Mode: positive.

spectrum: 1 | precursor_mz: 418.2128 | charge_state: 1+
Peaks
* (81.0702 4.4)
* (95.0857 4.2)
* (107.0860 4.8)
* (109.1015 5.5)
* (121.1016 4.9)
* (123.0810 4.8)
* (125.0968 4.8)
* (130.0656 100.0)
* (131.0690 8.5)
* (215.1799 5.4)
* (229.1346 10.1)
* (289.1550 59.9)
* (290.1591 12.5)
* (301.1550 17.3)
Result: C25H28N3O3+; most likely C25H27N3O3 as [M+H]+. No structure assigned. (p = 0.85). Retention 4.5 min.
Fragment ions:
- 301.1550 C17H21N2O3+
- 289.1550 C16H21N2O3+
- 229.1346 C14H17N2O+
- 215.1799 C16H23+
- 130.0656 C9H8N+
- 125.0968 C8H13O+
- 123.0810 C8H11O+
- 121.1016 C9H13+
- 109.1015 C8H13+
- 107.0860 C8H11+
- 95.0857 C7H11+
- 81.0702 C6H9+

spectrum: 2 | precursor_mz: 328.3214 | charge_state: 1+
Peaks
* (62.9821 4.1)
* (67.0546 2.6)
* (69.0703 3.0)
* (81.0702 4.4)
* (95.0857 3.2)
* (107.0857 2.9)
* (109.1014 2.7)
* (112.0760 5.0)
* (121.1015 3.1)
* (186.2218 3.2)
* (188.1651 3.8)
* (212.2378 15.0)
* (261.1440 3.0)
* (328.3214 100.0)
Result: C20H42NO2+; most likely C20H42NO2 as [M]+. No structure assigned. (p = 0.78). Retention 4.5 min.
Fragment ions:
- 328.3214 precursor
- 212.2378 C14H30N+
- 188.1651 C10H22NO2+
- 186.2218 C12H28N+
- 121.1015 C9H13+
- 112.0760 C6H10NO+
- 109.1014 C8H13+
- 107.0857 C8H11+
- 95.0857 C7H11+
- 81.0702 C6H9+
- 69.0703 C5H9+
- 67.0546 C5H7+

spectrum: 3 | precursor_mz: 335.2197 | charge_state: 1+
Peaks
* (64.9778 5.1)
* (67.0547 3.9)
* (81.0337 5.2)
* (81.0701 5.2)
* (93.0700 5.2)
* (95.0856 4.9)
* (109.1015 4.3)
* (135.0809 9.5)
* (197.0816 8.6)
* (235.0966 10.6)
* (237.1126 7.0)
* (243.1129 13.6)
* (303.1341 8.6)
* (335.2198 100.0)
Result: Ion formula C18H32NaO4+; adduct and structure open. A better scan would help confirm this. Retention 4.5 min.

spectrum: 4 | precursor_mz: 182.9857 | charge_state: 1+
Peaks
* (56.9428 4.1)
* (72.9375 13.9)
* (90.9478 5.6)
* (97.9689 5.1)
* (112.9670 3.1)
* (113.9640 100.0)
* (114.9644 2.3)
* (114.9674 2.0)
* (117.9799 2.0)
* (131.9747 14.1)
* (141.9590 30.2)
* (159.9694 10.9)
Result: Likely inorganic or metal-containing ion. (p = 0.80). Retention 4.6 min.

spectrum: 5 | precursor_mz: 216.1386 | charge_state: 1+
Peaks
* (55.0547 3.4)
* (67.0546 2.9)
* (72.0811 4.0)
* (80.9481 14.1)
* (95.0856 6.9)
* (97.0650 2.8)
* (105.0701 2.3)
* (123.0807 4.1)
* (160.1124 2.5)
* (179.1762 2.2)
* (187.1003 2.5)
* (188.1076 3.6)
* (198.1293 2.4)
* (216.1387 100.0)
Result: C14H18NO+; most likely C14H17NO as [M+H]+. No structure assigned. (p = 0.77). Retention 4.6 min.
Fragment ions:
- 216.1387 precursor
- 198.1293 C14H16N+ (loss of H2O)
- 188.1076 C12H14NO+ (loss of C2H4)
- 187.1003 C12H13NO+•
- 160.1124 C11H14N+ (loss of C3H4O)
- 123.0807 C8H11O+ (loss of C6H7N)
- 105.0701 C8H9+
- 97.0650 C6H9O+
- 95.0856 C7H11+
- 72.0811 C4H10N+
- 67.0546 C5H7+
- 55.0547 C4H7+

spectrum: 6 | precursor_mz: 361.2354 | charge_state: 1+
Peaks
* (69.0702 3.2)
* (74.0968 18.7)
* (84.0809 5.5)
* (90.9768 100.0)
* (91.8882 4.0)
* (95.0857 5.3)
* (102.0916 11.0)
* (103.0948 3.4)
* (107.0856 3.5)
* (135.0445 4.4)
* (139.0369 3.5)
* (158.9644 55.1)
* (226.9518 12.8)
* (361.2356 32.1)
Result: Fragments with one fitting formula: 102.0916 C5H12NO+, 95.0857 C7H11+, 84.0809 C5H10N+, 74.0968 C4H12N+. Formula: undetermined. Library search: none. Retention 4.6 min.

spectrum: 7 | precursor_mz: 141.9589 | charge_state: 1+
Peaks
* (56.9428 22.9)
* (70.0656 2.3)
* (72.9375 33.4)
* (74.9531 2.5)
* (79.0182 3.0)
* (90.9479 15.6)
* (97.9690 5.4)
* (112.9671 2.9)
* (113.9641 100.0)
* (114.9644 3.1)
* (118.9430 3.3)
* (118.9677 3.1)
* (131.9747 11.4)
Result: Likely inorganic or metal-containing ion. (p = 0.80). Retention 4.6 min.

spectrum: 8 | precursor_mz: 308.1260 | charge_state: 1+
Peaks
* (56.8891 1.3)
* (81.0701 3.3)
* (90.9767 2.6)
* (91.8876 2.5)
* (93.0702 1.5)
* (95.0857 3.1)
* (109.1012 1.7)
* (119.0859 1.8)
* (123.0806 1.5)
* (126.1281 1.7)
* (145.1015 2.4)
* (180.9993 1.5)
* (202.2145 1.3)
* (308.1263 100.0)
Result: [M+Na]+ of C17H19NO3, probably Piperine, O=C(C=CC=Cc1ccc2c(c1)OCO2)N1CCCCC1. Likely class: Benzodioxoles. Another ion of the same compound would help confirm this. (p = 0.86). Retention 4.6 min.
Fragment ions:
- 308.1263 precursor
- 145.1015 C11H13+
- 123.0806 C8H11O+
- 119.0859 C9H11+
- 109.1012 C8H13+
- 95.0857 C7H11+
- 93.0702 C7H9+
- 81.0701 C6H9+

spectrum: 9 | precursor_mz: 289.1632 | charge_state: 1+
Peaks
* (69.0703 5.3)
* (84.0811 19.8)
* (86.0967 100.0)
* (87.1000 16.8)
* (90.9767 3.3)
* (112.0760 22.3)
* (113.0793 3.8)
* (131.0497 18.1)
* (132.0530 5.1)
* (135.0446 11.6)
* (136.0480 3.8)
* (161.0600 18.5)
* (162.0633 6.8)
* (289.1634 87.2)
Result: Ion formula probably C17H22NO3+. The selected precursor is its M+1 isotope peak. (p = 0.70). Retention 4.6 min.

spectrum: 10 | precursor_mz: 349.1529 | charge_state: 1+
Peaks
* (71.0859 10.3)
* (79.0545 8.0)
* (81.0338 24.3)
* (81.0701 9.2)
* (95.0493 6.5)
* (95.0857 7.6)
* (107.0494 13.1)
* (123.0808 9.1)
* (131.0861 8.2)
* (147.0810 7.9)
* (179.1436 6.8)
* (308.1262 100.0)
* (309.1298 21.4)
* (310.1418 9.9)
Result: Fragments with one fitting formula: 131.0861 C10H11+, 123.0808 C8H11O+, 107.0494 C7H7O+, 95.0857 C7H11+, 95.0493 C6H7O+, 81.0701 C6H9+, 81.0338 C5H5O+, 79.0545 C6H7+, 71.0859 C5H11+. Formula: undetermined. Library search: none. Retention 4.6 min.

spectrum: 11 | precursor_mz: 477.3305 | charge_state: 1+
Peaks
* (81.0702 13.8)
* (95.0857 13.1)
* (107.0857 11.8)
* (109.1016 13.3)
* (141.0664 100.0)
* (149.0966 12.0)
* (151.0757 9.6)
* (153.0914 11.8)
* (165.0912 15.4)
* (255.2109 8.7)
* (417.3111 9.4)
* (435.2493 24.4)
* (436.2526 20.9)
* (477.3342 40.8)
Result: Fragments with one fitting formula: 149.0966 C10H13O+, 141.0664 C6H9N2O2+, 109.1016 C8H13+, 107.0857 C8H11+, 95.0857 C7H11+, 81.0702 C6H9+. Formula: undetermined. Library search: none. Retention 4.7 min.

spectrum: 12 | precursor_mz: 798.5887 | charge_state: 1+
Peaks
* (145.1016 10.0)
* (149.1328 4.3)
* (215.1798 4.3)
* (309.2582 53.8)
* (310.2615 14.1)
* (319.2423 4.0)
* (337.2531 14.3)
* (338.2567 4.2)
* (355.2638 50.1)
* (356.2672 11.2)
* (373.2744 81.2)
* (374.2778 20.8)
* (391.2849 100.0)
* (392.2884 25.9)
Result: [2M+NH4]+ of C24H38O4; best candidate, uncertain: 12-Ketolithocholic acid, CC(CCC(=O)O)C1CCC2C3CCC4CC(O)CCC4(C)C3CC(=O)C12C. Another ion of the same compound would help confirm this. (p = 0.55). Retention 4.7 min.
Fragment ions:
- 391.2849 C24H39O4+
- 373.2744 C24H37O3+
- 355.2638 C24H35O2+
- 337.2531 C24H33O+
- 319.2423 C24H31+
- 309.2582 C23H33+
- 215.1798 C16H23+
- 149.1328 C11H17+
- 145.1016 C11H13+

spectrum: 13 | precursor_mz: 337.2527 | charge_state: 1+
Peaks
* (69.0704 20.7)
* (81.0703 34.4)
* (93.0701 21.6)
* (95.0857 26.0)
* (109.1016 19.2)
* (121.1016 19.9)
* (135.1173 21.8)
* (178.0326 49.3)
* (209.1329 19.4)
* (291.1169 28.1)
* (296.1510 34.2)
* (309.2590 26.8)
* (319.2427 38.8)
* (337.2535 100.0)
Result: Ion formula C24H33O+; adduct and structure open. Another ion of the same compound would help confirm this. (p = 0.94). Retention 4.7 min.
Fragment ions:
- 337.2535 precursor
- 319.2427 C24H31+ (loss of H2O)
- 309.2590 C23H33+ (loss of CO)
- 209.1329 C16H17+
- 135.1173 C10H15+
- 121.1016 C9H13+
- 109.1016 C8H13+
- 95.0857 C7H11+
- 93.0701 C7H9+
- 81.0703 C6H9+
- 69.0704 C5H9+

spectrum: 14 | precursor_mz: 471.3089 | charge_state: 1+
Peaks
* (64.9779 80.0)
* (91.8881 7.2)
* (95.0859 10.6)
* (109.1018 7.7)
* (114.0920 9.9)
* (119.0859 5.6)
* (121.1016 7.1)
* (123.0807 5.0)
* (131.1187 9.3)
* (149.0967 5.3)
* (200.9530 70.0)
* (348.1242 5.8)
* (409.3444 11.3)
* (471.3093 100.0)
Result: Ion formula C27H44NaO5+; adduct and structure open. Another ion of the same compound would help confirm this. Much of the strong signal is not assigned to this ion. Retention 4.7 min.

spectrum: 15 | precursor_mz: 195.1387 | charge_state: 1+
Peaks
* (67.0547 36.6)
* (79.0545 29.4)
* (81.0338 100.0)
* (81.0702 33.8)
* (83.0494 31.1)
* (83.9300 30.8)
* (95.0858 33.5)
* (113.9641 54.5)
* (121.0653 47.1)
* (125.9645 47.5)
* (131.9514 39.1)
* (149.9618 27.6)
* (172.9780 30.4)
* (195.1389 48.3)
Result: C12H19O2+; most likely C12H18O2 as [M+H]+. No structure assigned. (p = 0.73). Retention 4.8 min.
Fragment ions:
- 195.1389 precursor
- 121.0653 C8H9O+ (loss of C4H10O)
- 95.0858 C7H11+
- 83.0494 C5H7O+
- 81.0702 C6H9+
- 81.0338 C5H5O+
- 79.0545 C6H7+
- 67.0547 C5H7+

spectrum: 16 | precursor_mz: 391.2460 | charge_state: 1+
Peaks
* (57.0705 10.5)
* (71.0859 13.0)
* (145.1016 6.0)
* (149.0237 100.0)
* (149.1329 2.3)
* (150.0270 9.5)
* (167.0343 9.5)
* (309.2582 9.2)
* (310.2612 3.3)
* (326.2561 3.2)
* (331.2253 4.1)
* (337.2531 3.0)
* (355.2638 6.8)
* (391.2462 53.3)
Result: Ion formula probably C21H36NaO5+. Another ion of the same compound would help confirm this. (p = 0.56). Retention 4.8 min.
Fragment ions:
- 391.2462 precursor
- 331.2253 C19H32NaO3+ (loss of C2H4O2)
- 167.0343 C8H7O4+
- 149.0237 C8H5O3+
- 145.1016 C11H13+
- 71.0859 C5H11+
- 57.0705 C4H9+

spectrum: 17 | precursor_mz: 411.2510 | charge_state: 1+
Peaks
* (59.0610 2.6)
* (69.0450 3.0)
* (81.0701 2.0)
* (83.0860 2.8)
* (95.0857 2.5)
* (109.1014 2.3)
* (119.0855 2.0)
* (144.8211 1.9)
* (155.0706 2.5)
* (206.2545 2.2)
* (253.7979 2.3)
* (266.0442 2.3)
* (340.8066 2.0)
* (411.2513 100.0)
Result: Ion formula probably C24H36NaO4+. A better scan would help confirm this. Retention 4.8 min.

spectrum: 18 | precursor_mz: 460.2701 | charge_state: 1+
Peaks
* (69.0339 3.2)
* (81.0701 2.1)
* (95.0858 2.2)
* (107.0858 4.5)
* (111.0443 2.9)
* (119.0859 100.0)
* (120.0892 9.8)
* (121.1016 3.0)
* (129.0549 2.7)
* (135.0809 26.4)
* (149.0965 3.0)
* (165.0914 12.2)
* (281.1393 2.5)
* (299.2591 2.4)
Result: Candidate ion formulas, none certain: C26H38NO6+ (score 0.80, explains 90%). If C26H38NO6+: fragment formulas: 165.0914 C10H13O2+, 135.0809 C9H11O+, 119.0859 C9H11+, 107.0858 C8H11+. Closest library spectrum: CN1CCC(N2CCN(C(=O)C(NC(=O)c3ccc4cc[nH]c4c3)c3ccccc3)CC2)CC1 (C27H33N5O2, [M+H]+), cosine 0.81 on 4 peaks; too weak to name it. Retention 4.8 min.

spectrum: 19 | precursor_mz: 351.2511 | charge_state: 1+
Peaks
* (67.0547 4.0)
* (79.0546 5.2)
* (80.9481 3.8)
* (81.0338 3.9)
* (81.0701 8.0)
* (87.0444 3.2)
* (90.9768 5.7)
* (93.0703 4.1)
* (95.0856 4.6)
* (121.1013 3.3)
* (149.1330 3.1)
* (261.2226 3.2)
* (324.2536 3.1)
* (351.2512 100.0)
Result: Ion formula probably C19H36NaO4+. (p = 0.70). Retention 4.8 min.
Fragment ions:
- 351.2512 precursor
- 261.2226 C18H29O+ (loss of CH7NaO3)
- 149.1330 C11H17+
- 121.1013 C9H13+
- 95.0856 C7H11+
- 93.0703 C7H9+
- 87.0444 C4H7O2+
- 81.0701 C6H9+
- 81.0338 C5H5O+
- 79.0546 C6H7+
- 67.0547 C5H7+

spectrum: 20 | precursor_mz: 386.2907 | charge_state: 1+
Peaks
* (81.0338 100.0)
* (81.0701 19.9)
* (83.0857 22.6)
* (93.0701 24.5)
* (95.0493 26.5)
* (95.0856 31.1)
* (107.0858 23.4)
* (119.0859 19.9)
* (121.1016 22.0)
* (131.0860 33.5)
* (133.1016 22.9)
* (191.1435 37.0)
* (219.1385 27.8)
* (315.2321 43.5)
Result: C21H40NO5+; most likely C21H36O5 as [M+NH4]+. No structure assigned. (p = 0.88). Retention 4.8 min.
Fragment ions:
- 315.2321 C21H31O2+ (loss of H9NO3)
- 191.1435 C13H19O+
- 133.1016 C10H13+
- 131.0860 C10H11+
- 121.1016 C9H13+
- 119.0859 C9H11+
- 107.0858 C8H11+
- 95.0856 C7H11+
- 95.0493 C6H7O+
- 93.0701 C7H9+
- 83.0857 C6H11+
- 81.0701 C6H9+
- 81.0338 C5H5O+

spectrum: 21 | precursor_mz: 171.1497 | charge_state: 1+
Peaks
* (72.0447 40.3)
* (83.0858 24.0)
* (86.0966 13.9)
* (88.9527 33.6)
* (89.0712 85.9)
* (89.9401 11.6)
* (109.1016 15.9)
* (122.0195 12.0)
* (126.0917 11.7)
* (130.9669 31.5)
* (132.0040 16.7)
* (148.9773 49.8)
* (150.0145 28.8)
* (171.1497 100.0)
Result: Tentatively 3-Cyclohexyl-1,1-dimethylurea, CN(C)C(=O)NC1CCCCC1 or a related isomer (C9H18N2O, [M+H]+). (p = 0.64). Retention 4.9 min.
Possible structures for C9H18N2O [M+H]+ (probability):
- 3-Cyclohexyl-1,1-dimethylurea, CN(C)C(=O)NC1CCCCC1, p=0.50
- not listed, p=0.50
Fragment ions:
- 171.1497 precursor
- 126.0917 C7H12NO+ (loss of C2H7N)
- 109.1016 C8H13+ (loss of CH6N2O)
- 89.0712 C3H9N2O+ (loss of C6H10)
- 86.0966 C5H12N+ (loss of C4H7NO)
- 83.0858 C6H11+ (loss of C3H8N2O)
- 72.0447 C3H6NO+ (loss of C6H13N)

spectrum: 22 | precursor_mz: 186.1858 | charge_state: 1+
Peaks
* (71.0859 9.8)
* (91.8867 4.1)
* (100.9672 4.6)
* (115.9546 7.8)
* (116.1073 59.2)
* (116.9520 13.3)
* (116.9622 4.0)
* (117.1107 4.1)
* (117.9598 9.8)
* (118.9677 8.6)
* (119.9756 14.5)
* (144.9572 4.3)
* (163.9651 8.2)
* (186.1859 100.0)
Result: C11H24NO+; most likely C11H23NO as [M+H]+. No structure assigned. (p = 0.88). Retention 4.9 min.
Possible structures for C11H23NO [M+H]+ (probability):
- CCC(C)CNC(=O)C(C)C(C)C (in silico), p=0.08
- N-[(2S)-2-methylbutyl]hexanamide, CCCCCC(=O)NCC(C)CC, p=0.07
- 3-methyl-N-(2-methylbutyl)pentanamide, CCC(C)CNC(=O)CC(C)CC, p=0.06
- N-pentylhexanamide, CCCCCNC(=O)CCCCC, p=0.03
- not listed, p=0.76
Fragment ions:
- 186.1859 precursor
- 116.1073 C6H14NO+ (loss of C5H10)
- 71.0859 C5H11+

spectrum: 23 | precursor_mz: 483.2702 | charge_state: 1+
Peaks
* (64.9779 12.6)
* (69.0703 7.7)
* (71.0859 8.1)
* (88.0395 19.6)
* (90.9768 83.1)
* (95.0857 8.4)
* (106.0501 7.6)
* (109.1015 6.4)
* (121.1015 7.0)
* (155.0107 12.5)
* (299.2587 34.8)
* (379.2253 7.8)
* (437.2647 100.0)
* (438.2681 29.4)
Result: Mass differences fit CH2O2 to 437.2647. Fragments with one fitting formula: 121.1015 C9H13+, 109.1015 C8H13+, 106.0501 C3H8NO3+, 95.0857 C7H11+, 88.0395 C3H6NO2+, 71.0859 C5H11+, 69.0703 C5H9+. Formula: undetermined. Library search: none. Retention 4.9 min.

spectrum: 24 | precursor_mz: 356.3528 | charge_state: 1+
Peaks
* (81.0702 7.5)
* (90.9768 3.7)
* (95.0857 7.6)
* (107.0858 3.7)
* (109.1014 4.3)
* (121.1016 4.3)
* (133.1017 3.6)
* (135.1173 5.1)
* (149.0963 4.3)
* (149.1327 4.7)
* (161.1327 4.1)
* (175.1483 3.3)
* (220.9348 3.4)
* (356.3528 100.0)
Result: Ion formula probably C22H46NO2+. (p = 0.78). Retention 4.9 min.
Fragment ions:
- 356.3528 precursor
- 175.1483 C13H19+
- 161.1327 C12H17+
- 149.1327 C11H17+
- 135.1173 C10H15+
- 133.1017 C10H13+
- 121.1016 C9H13+
- 109.1014 C8H13+
- 107.0858 C8H11+
- 95.0857 C7H11+
- 81.0702 C6H9+

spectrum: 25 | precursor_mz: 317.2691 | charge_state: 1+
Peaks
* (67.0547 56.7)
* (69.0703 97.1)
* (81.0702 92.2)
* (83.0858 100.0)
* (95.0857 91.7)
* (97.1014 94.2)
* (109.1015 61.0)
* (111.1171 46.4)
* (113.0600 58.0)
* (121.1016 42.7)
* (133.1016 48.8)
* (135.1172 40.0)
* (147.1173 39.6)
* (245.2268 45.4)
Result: Likely 9,10-Dihydroxystearic acid, CCCCCCCCC(O)C(O)CCCCCCCC(=O)O or a close isomer (C18H36O4, [M+H]+). Likely class: Fatty Acyls. (p = 0.82). Retention 4.9 min.
Fragment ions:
- 245.2268 C18H29+ (loss of H8O4)
- 147.1173 C11H15+
- 135.1172 C10H15+
- 133.1016 C10H13+
- 121.1016 C9H13+
- 113.0600 C6H9O2+
- 111.1171 C8H15+
- 109.1015 C8H13+
- 97.1014 C7H13+
- 95.0857 C7H11+
- 83.0858 C6H11+
- 81.0702 C6H9+
- 69.0703 C5H9+
- 67.0547 C5H7+

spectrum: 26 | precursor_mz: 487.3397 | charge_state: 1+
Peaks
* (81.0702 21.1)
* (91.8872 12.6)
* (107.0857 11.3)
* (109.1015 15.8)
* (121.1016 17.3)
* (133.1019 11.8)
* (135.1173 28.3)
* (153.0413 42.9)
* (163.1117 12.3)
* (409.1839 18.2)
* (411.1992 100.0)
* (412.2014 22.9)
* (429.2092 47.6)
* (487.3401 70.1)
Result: Fragments with one fitting formula: 135.1173 C10H15+, 133.1019 C10H13+, 121.1016 C9H13+, 109.1015 C8H13+, 107.0857 C8H11+, 81.0702 C6H9+. Formula: undetermined. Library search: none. Retention 4.9 min.

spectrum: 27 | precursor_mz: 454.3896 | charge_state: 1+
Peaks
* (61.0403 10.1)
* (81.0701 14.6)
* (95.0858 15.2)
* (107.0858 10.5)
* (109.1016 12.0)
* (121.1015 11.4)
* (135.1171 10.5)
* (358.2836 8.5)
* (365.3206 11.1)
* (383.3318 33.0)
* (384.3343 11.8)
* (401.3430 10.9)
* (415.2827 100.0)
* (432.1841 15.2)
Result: C27H52NO4+; most likely C27H48O4 as [M+NH4]+. No structure assigned. Much of the strong signal is not assigned to this ion. Retention 4.9 min.

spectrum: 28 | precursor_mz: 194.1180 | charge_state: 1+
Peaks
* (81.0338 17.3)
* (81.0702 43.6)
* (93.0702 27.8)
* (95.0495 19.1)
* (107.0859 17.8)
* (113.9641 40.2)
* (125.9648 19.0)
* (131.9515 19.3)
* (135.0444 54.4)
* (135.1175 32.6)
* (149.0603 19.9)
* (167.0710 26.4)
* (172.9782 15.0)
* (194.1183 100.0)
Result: C11H16NO2+; most likely C11H15NO2 as [M+H]+. No structure assigned. (p = 0.71). Retention 4.9 min.
Fragment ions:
- 194.1183 precursor
- 149.0603 C9H9O2+ (loss of C2H7N)
- 135.1175 C10H15+ (loss of CHNO2)
- 135.0444 C8H7O2+ (loss of C3H9N)
- 107.0859 C8H11+ (loss of C3H5NO2)
- 95.0495 C6H7O+ (loss of C5H9NO)
- 93.0702 C7H9+
- 81.0702 C6H9+
- 81.0338 C5H5O+

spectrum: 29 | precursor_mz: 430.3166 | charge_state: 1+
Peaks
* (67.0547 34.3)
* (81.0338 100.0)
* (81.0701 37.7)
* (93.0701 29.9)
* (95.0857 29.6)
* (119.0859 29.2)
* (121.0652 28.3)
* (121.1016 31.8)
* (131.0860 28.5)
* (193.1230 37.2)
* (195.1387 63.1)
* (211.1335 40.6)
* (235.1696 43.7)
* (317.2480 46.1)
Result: Ion formula probably C23H44NO6+. (p = 0.63). Retention 4.9 min.
Fragment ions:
- 317.2480 C21H33O2+
- 235.1696 C15H23O2+
- 211.1335 C12H19O3+
- 195.1387 C12H19O2+
- 193.1230 C12H17O2+
- 131.0860 C10H11+
- 121.1016 C9H13+
- 121.0652 C8H9O+
- 119.0859 C9H11+
- 95.0857 C7H11+
- 93.0701 C7H9+
- 81.0701 C6H9+
- 81.0338 C5H5O+
- 67.0547 C5H7+

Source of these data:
Mass spectrometer: maXis II
Run type: standard
Study: Foodomics - Workshop Dataset
